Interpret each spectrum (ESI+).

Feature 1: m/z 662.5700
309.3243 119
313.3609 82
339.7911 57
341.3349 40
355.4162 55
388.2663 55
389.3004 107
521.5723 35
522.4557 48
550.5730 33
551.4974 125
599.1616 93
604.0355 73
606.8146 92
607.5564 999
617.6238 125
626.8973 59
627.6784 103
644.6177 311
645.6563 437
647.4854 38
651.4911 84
Ion formula probably C41H76NO5+. This scan alone may not settle the call. Observed at 57.8 min.

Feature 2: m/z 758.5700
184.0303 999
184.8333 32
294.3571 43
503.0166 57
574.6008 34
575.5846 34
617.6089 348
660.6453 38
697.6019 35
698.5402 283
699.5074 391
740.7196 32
A weak lead: PC 34:2, C42H80NO8P, [M+H]+. Observed at 57.8 min.

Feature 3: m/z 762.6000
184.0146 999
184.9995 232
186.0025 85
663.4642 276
Ion formula probably C42H85NO8P+. This scan alone may not settle the call. Observed at 57.9 min.

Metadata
Species: Mus musculus
MS platform: LTQ Orbitrap Velos
This injection: material: lung; method: lipidomics LC-MS/MS positive mode, LTQ Orbitrap Velos; time: 4 days
Project: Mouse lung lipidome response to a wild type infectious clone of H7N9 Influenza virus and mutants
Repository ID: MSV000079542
